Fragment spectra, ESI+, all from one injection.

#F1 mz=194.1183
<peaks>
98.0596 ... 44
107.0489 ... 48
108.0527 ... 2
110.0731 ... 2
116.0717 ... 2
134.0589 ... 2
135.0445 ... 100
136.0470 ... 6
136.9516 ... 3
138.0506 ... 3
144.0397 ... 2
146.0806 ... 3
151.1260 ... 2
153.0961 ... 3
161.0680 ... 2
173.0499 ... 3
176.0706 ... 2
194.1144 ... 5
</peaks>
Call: Ion formula C11H16NO2+; adduct and structure open. This scan alone may not settle the call. RT 2.2 min.
Candidates for C11H16NO2 [M]+, with the chance of each: 30% (4-carboxyphenyl)methyl-trimethylazanium, C[N+](C)(C)Cc1ccc(C(=O)O)cc1; 70% not listed
Peak formulas, by exact mass: 98.0596: C5H8NO+ (C6H8O lost); 107.0489: C7H7O+ (C4H9NO lost); 135.0445: C8H7O2+ (C3H9N lost)

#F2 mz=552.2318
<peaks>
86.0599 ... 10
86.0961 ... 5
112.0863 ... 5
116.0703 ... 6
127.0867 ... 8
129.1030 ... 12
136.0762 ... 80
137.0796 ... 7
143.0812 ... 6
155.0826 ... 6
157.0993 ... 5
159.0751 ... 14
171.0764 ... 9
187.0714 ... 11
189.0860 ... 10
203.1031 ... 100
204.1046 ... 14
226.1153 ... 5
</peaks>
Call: Tentatively CC(NC(=O)C(N)CC(=O)O)C(=O)NC(Cc1ccc(O)cc1)C(=O)N1CCCC1C(=O)NC(CO)C(=O)O or a related isomer (C24H33N5O10, [M+H]+). RT 2.2 min.
Candidates for C24H33N5O10 [M+H]+, with the chance of each: 7% CC(NC(=O)C(N)CC(=O)O)C(=O)NC(Cc1ccc(O)cc1)C(=O)N1CCCC1C(=O)NC(CO)C(=O)O; 3% NCC(=O)NC(CCC(=O)O)C(=O)NC(Cc1ccc(O)cc1)C(=O)N1CCCC1C(=O)NC(CO)C(=O)O (in silico); 90% not listed
Peak formulas, by exact mass: 86.0599: C4H8NO+; 86.0961: C5H12N+; 112.0863: C5H10N3+; 116.0703: C5H10NO2+; 127.0867: C6H11N2O+; 129.1030: C6H13N2O+; 136.0762: C8H10NO+; 143.0812: C6H11N2O2+; 171.0764: C7H11N2O3+; 187.0714: C7H11N2O4+; 189.0860: C7H13N2O4+; 203.1031: C8H15N2O4+; 226.1153: C5H16N5O5+

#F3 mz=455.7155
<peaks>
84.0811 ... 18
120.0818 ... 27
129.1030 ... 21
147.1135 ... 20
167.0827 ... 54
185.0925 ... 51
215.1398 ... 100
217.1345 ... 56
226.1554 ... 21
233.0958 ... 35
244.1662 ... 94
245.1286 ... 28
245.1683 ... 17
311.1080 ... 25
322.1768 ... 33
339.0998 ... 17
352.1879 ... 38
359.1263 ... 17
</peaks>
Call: Fragments with one fitting formula: 129.1030 C6H13N2O+, 84.0811 C5H10N+. Possible markers: 84.0811 (lysine or pipecolate immonium). RT 2.4 min.

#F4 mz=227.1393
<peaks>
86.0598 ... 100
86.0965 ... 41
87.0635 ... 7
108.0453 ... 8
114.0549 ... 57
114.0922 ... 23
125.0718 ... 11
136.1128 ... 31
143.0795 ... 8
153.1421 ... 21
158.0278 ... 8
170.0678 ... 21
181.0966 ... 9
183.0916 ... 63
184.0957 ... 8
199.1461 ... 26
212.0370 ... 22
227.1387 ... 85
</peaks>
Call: [M+H]+ of C11H18N2O3; probably cyclo(L-Leu-L-4-Hyp), CC(C)CC1NC(=O)C2CC(O)CN2C1=O or a near isomer. RT 2.5 min.
Candidates for C11H18N2O3 [M+H]+, with the chance of each: 25% cyclo(L-Leu-L-4-Hyp), CC(C)CC1NC(=O)C2CC(O)CN2C1=O; 13% CC(C)CC1NC(=O)C2C(O)CCN2C1=O; 5% CCC(C)C1NC(=O)C2CC(O)CN2C1=O; 57% not listed
Peak formulas, by exact mass: 86.0598: C4H8NO+ (C7H11NO2 lost); 86.0965: C5H12N+ (C6H7NO3 lost); 108.0453: C6H6NO+ (C5H13NO2 lost); 114.0549: C5H8NO2+ (C6H11NO lost); 114.0922: C6H12NO+ (C5H7NO2 lost); 125.0718: C6H9N2O+ (C5H10O2 lost); 136.1128: C9H14N+ (C2H5NO3 lost); 170.0678: C7H10N2O3+•; 181.0966: C9H13N2O2+ (C2H6O lost); 227.1387: precursor

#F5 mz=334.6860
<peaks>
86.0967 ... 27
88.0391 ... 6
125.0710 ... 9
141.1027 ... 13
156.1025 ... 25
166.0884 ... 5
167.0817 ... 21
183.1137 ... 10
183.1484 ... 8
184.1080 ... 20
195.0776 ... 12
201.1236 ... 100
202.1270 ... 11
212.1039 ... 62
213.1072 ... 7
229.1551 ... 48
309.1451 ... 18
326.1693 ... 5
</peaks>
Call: Fragments with one fitting formula: 88.0391 C3H6NO2+, 86.0967 C5H12N+. Possible markers: 86.0967 (leucine or isoleucine immonium). RT 2.6 min.

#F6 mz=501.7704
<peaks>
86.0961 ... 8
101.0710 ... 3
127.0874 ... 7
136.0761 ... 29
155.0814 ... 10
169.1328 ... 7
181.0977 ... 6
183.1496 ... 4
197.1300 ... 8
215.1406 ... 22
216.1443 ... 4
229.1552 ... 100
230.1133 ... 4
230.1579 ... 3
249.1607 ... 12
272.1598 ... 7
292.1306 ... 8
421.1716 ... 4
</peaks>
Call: Fragments with one fitting formula: 136.0761 C8H10NO+, 127.0874 C6H11N2O+, 86.0961 C5H12N+. Possible markers: 136.0761 (tyrosine immonium). RT 2.7 min.

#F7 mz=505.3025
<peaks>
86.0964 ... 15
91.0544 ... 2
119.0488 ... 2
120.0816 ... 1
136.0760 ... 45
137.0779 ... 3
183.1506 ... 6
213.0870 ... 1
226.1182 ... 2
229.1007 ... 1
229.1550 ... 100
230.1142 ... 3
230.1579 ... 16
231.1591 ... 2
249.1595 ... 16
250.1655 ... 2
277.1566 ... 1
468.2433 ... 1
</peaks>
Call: Tentatively CCC(C)C(NC(=O)C1CCCN1C(=O)C(NC(=O)C(N)Cc1ccc(O)cc1)C(C)CC)C(=O)O or a related isomer (C26H40N4O6, [M+H]+). RT 2.7 min.
Candidates for C26H40N4O6 [M+H]+, with the chance of each: 38% CCC(C)C(NC(=O)C1CCCN1C(=O)C(NC(=O)C(N)Cc1ccc(O)cc1)C(C)CC)C(=O)O; 3% CCC(C)C(NC(=O)C1CCCN1C(=O)C(CC(C)C)NC(=O)C(N)Cc1ccc(O)cc1)C(=O)O (in silico); 3% CCC(C)C(NC(=O)C(N)Cc1ccc(O)cc1)C(=O)N1CCCC1C(=O)NC(CC(C)C)C(=O)O (in silico); 56% not listed
Peak formulas, by exact mass: 86.0964: C5H12N+; 136.0760: C8H10NO+; 229.1550: C11H21N2O3+; 249.1595: C14H21N2O2+

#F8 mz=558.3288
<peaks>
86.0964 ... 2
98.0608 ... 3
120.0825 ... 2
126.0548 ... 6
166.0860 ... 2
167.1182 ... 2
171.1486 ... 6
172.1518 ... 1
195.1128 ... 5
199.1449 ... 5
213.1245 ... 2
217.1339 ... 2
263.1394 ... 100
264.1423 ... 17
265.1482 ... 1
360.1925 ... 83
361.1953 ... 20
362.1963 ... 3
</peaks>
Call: [M+H]+ of C29H43N5O6; probably CC(C)C(N)C(=O)NC(C(=O)N1CCCC1C(=O)N1CCCC1C(=O)NC(Cc1ccccc1)C(=O)O)C(C)C or a near isomer. RT 2.7 min.
Candidates for C29H43N5O6 [M+H]+, with the chance of each: 78% CC(C)C(N)C(=O)NC(C(=O)N1CCCC1C(=O)N1CCCC1C(=O)NC(Cc1ccccc1)C(=O)O)C(C)C; 22% not listed
Peak formulas, by exact mass: 126.0548: C6H8NO2+; 171.1486: C9H19N2O+; 195.1128: C10H15N2O2+; 199.1449: C10H19N2O2+; 263.1394: C14H19N2O3+; 360.1925: C19H26N3O4+ (C10H18N2O2 lost)

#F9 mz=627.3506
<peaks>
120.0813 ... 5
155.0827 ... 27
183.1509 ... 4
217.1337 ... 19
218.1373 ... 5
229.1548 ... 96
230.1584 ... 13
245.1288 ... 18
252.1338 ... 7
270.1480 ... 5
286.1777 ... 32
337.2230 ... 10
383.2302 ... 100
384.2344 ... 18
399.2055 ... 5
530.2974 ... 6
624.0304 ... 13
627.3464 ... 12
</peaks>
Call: [M+H]+ of C32H46N6O7; probably Isoleucine, L-prolyl-phenylalanyl-prolylglycyl-prolyl-, CCC(C)C(NC(=O)C1CCCN1C(=O)CNC(=O)C1CCCN1C(=O)C(Cc1ccccc1)NC(=O)C1CCCN1)C(=O)O or a near isomer. RT 2.7 min.
Candidates for C32H46N6O7 [M+H]+, with the chance of each: 71% Isoleucine, L-prolyl-phenylalanyl-prolylglycyl-prolyl-, CCC(C)C(NC(=O)C1CCCN1C(=O)CNC(=O)C1CCCN1C(=O)C(Cc1ccccc1)NC(=O)C1CCCN1)C(=O)O; 3% CC(C)CC(NC(=O)C1CCCN1C(=O)CNC(=O)C1CCCN1C(=O)C(Cc1ccccc1)NC(=O)C1CCCN1)C(=O)O (in silico); 26% not listed
Peak formulas, by exact mass: 120.0813: C8H10N+; 217.1337: C13H17N2O+; 229.1548: C11H21N2O3+; 245.1288: C14H17N2O2+; 252.1338: C12H18N3O3+; 270.1480: C17H20NO2+; 530.2974: C27H40N5O6+ (C5H7NO lost); 627.3464: precursor

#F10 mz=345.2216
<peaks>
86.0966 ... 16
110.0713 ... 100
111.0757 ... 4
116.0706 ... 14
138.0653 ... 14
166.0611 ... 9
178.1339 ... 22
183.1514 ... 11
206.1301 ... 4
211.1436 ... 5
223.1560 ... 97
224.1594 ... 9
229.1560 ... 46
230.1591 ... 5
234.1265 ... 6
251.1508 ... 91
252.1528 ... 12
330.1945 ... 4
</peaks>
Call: Likely magnesium adduct ion: MgC13H34N2O5Na+. RT 2.8 min.

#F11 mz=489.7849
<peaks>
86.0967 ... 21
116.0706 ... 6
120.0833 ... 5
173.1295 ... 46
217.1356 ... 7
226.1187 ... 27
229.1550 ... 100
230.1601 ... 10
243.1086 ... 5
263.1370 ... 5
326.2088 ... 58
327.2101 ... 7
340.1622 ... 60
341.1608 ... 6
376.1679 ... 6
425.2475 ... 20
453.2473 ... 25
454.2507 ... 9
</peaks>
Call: Fragments with one fitting formula: 116.0706 C5H10NO2+, 86.0967 C5H12N+. Possible markers: 86.0967 (leucine or isoleucine immonium). RT 2.8 min.

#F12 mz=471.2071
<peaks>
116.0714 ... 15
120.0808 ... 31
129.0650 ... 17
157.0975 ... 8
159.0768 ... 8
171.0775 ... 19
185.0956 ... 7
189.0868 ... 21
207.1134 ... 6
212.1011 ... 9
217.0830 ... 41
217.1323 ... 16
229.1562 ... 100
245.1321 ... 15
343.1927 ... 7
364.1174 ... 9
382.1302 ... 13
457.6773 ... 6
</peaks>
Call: Fragments with one fitting formula: 129.0650 C5H9N2O2+, 120.0808 C8H10N+, 116.0714 C5H10NO2+. Possible markers: 120.0808 (phenylalanine immonium). RT 2.9 min.

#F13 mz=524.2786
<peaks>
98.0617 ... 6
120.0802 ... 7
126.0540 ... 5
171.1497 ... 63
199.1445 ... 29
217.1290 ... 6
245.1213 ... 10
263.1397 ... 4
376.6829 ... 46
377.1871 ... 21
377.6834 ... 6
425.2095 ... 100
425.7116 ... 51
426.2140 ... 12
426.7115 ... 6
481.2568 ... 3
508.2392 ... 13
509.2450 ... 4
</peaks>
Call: Fragments with one fitting formula: 171.1497 C9H19N2O+, 120.0802 C8H10N+. RT 2.9 min.

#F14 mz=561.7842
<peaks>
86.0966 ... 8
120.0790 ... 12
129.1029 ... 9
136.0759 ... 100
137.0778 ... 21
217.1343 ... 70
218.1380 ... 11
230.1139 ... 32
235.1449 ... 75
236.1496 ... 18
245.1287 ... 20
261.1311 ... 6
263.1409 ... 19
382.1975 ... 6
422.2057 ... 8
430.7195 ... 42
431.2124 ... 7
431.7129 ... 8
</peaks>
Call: Fragments with one fitting formula: 136.0759 C8H10NO+, 129.1029 C6H13N2O+, 86.0966 C5H12N+. Possible markers: 136.0759 (tyrosine immonium). RT 2.9 min.

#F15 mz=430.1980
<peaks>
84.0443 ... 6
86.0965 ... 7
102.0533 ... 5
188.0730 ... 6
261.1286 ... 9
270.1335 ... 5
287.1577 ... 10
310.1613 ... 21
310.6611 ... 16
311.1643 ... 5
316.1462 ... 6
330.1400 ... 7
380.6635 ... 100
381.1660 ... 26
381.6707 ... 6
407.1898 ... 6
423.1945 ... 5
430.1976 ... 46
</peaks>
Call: Fragments with one fitting formula: 86.0965 C5H12N+, 84.0443 C4H6NO+. RT 2.9 min.

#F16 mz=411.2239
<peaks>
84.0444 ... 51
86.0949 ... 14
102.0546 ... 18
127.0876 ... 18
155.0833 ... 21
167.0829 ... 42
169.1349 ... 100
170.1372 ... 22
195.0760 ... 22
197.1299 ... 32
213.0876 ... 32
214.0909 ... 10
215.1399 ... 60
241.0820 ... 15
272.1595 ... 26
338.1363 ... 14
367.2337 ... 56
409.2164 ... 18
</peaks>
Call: Ion formula probably C19H31N4O6+. This scan alone may not settle the call. RT 2.9 min.
Peak formulas, by exact mass: 84.0444: C4H6NO+; 102.0546: C4H8NO2+; 195.0760: C9H11N2O3+; 213.0876: C9H13N2O4+ (C10H18N2O2 lost); 215.1399: C10H19N2O3+ (C9H12N2O3 lost); 241.0820: C10H13N2O5+ (C9H18N2O lost); 272.1595: C12H22N3O4+ (C7H9NO2 lost); 338.1363: C15H20N3O6+ (C4H11N lost); 367.2337: C18H31N4O4+ (CO2 lost)

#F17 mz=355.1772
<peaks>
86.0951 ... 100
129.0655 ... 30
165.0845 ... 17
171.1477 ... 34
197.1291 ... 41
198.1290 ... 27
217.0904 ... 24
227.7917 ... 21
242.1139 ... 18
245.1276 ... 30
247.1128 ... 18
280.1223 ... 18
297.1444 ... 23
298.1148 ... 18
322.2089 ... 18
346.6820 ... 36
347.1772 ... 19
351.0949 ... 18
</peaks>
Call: Ion formula probably C19H23N4O3+. This scan alone may not settle the call. RT 2.9 min.

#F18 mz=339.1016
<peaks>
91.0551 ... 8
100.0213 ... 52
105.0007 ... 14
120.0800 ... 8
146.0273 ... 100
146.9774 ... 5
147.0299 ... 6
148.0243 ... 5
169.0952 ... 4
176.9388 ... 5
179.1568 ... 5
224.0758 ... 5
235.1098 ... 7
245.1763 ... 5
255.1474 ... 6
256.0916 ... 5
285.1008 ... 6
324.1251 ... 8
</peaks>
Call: Ion C15H19N2O5S+, likely [M+H]+ of C15H18N2O5S; structure open. This scan alone may not settle the call. RT 2.9 min.
Peak formulas, by exact mass: 91.0551: C7H7+; 100.0213: C4H6NS+; 105.0007: C3H5O2S+; 120.0800: C8H10N+; 146.0273: C5H8NO2S+ (C10H11NO3 lost); 148.0243: C4H6NO5+ (C11H13NS lost)

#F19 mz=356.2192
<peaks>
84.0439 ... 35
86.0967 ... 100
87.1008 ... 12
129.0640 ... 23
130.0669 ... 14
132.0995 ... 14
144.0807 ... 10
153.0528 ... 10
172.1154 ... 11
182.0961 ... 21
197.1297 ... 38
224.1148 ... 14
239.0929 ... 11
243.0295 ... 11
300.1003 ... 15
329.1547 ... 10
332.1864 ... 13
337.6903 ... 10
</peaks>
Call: Ion formula probably C17H30N3O5+. This scan alone may not settle the call. RT 2.9 min.

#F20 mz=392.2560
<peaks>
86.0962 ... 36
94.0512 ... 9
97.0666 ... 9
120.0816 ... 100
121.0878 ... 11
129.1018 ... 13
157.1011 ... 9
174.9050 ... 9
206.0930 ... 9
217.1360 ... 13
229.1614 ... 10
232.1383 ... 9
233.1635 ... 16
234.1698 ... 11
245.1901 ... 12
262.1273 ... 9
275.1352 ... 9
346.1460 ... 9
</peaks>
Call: Ion C21H34N3O4+, likely [M+H]+ of C21H33N3O4; structure open. RT 3.0 min.
Candidates for C21H33N3O4 [M+H]+, with the chance of each: 19% Phe-Ile-Leu, CCC(C)C(NC(=O)C(N)Cc1ccccc1)C(=O)NC(CC(C)C)C(=O)O; 10% Leu-Phe-Leu, CC(C)CC(N)C(=O)NC(Cc1ccccc1)C(=O)NC(CC(C)C)C(=O)O; 7% Phe-Leu-Leu, CC(C)CC(NC(=O)C(CC(C)C)NC(=O)C(N)Cc1ccccc1)C(=O)O; 7% Phe-Leu-Ile, CCC(C)C(NC(=O)C(CC(C)C)NC(=O)C(N)Cc1ccccc1)C(=O)O; 6% Phe-Ile-Ile, CCC(C)C(NC(=O)C(NC(=O)C(N)Cc1ccccc1)C(C)CC)C(=O)O; 51% not listed
Peak formulas, by exact mass: 86.0962: C5H12N+; 120.0816: C8H10N+; 129.1018: C6H13N2O+; 157.1011: C12H13+; 206.0930: C10H12N3O2+ (C11H22O2 lost); 233.1635: C14H21N2O+ (C7H13NO3 lost); 234.1698: C11H24NO4+ (C10H10N2 lost); 245.1901: C17H25O+ (C4H9N3O3 lost)

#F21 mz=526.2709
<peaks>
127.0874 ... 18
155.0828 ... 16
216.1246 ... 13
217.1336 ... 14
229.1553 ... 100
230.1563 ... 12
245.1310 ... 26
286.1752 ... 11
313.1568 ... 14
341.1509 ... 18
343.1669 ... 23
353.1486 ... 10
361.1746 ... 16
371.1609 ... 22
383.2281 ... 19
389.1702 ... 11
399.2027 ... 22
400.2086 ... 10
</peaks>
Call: Fragments with one fitting formula: 127.0874 C6H11N2O+. RT 3.0 min.

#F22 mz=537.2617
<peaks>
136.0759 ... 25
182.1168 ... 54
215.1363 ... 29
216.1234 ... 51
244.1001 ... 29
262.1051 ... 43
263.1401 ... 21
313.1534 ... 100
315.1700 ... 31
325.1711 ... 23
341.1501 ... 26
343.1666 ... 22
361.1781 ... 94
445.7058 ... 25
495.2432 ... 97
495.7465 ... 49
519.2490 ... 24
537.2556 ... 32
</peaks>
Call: Losses from the precursor: H2O to 519.2490. Fragments with one fitting formula: 136.0759 C8H10NO+. Possible markers: 136.0759 (tyrosine immonium). Formula candidates: C27H41N2O7S+, score 0.10. RT 3.0 min.

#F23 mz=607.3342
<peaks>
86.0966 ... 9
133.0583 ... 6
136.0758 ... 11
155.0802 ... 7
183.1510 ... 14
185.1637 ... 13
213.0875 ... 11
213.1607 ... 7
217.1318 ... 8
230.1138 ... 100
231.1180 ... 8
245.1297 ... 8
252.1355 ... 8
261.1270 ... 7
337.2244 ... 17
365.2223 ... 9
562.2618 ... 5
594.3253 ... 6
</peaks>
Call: Fragments with one fitting formula: 136.0758 C8H10NO+, 86.0966 C5H12N+. RT 3.1 min.

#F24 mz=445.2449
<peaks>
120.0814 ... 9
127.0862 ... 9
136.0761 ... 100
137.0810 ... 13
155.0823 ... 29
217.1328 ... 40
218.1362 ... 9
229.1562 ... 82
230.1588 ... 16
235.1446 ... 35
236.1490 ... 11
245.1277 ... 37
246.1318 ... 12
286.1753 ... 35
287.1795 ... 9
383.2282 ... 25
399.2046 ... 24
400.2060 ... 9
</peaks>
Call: Losses from the precursor: C2H6O to 399.2046. Fragments with one fitting formula: 136.0761 C8H10NO+, 120.0814 C8H10N+. Possible markers: 136.0761 (tyrosine immonium). Formula candidates: C23H33N4O5+, score 0.17. RT 3.1 min.

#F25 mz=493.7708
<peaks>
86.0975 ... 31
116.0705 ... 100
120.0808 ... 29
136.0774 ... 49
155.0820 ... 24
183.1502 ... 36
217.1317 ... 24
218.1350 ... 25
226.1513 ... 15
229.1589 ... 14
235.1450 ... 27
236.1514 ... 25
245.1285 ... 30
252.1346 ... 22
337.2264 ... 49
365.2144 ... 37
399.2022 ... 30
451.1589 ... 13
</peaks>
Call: Fragments with one fitting formula: 120.0808 C8H10N+, 116.0705 C5H10NO2+. Possible markers: 120.0808 (phenylalanine immonium). RT 3.1 min.

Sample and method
Organism or sample type: Cutibacterium acnes
MS platform: maXis
Material: bacterial culture
Medium: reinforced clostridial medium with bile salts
Strain: Propionibacterium acnes HL002PA1
Method: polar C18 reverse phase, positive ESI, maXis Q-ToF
Time: 72 h anaerobic incubation
Extract: methanol
Project: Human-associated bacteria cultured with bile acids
